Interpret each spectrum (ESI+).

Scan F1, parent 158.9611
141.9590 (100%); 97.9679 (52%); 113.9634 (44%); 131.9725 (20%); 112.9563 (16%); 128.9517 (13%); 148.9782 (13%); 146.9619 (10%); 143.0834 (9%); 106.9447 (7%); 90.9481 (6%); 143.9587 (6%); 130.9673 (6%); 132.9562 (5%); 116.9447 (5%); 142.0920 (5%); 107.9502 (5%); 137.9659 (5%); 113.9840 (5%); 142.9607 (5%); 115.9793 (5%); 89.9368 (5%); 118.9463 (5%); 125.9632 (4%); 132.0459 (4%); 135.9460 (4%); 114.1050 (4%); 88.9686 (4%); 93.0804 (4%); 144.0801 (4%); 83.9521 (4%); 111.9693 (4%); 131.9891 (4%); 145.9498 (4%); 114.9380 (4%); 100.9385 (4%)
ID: Precursor loses CH2O2 to 112.9563. Tentative formulas, best first: C3H5Cl2O3+, score 0.32. RT 0.8 min.

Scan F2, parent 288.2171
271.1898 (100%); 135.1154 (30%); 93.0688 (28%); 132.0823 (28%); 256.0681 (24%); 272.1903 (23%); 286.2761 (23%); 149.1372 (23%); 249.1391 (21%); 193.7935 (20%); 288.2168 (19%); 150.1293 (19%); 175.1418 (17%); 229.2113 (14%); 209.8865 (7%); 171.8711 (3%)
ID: Precursor loses NH3 to 271.1898. Ion formula probably C15H30NO4+. Some main peaks are unassigned, so the spectrum may be mixed. RT 0.8 min.

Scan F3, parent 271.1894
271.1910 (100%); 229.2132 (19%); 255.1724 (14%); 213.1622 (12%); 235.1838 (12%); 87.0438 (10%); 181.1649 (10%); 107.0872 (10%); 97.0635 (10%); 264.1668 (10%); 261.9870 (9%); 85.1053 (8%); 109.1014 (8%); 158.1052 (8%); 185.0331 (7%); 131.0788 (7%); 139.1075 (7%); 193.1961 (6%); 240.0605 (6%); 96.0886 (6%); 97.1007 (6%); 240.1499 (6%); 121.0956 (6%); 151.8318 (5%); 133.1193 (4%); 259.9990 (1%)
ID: By mass alone: 109.1014 C8H13+, 97.1007 C7H13+, 87.0438 C4H7O2+. RT 0.9 min.

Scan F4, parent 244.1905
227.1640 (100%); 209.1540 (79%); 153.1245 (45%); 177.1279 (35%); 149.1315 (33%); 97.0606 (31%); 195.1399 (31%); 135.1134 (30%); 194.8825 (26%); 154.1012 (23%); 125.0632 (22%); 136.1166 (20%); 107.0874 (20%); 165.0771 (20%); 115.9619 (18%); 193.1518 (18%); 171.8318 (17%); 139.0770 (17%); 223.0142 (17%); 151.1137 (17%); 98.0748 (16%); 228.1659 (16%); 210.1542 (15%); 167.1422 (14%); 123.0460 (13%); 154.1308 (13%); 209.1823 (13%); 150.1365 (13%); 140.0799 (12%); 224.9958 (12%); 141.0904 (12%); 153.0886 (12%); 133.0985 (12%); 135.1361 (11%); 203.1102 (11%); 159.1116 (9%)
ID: Precursor loses NH3 to 227.1640, H2O + NH3 to 209.1540. Ion formula C13H26NO3+; adduct and structure open. Some main peaks are unassigned, so the spectrum may be mixed. RT 0.9 min.

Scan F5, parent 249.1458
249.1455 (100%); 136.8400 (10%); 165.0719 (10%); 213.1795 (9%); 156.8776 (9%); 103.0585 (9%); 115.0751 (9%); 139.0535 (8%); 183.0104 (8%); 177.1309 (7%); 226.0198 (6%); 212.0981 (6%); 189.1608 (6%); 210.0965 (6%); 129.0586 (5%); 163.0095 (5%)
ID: Ion formula C13H22NaO3+; adduct and structure open. This ion alone may not settle the call. RT 0.9 min.

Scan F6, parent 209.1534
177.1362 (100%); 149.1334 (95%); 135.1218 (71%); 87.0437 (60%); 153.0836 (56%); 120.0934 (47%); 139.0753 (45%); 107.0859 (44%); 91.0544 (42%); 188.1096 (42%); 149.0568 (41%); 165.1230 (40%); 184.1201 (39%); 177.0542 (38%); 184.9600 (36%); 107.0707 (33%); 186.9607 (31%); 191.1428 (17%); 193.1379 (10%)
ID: Precursor loses H2O to 191.1428. Ion formula C13H21O2+; adduct and structure open. A better scan would help confirm this. Some main peaks are unassigned, so the spectrum may be mixed. RT 0.9 min.

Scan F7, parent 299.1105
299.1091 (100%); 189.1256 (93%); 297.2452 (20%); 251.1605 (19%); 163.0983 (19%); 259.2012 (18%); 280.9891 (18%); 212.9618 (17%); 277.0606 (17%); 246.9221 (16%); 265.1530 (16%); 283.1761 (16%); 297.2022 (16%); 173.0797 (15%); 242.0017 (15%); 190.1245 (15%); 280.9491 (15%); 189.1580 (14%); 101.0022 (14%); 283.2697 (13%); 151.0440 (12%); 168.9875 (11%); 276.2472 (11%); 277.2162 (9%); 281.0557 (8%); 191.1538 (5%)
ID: Ion formula C12H20NaO7+; adduct and structure open. This ion alone may not settle the call. Some main peaks are unassigned, so the spectrum may be mixed. RT 0.9 min.

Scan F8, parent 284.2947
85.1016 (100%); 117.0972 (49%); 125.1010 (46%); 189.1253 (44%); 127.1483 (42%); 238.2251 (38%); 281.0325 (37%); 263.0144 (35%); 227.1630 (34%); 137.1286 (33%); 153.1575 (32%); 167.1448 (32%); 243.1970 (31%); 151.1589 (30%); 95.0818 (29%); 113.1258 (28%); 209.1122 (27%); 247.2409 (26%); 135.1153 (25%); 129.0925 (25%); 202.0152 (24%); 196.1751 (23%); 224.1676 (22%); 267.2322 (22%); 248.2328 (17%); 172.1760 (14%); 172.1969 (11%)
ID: Ion formula C18H38NO+; adduct and structure open. Some main peaks are unassigned, so the spectrum may be mixed. RT 1.0 min.

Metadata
Study organism: Homo sapiens
Instrument: maXis
Method: UPLC-Q-TOF maXis positive mode
Material: personal beauty product
Study: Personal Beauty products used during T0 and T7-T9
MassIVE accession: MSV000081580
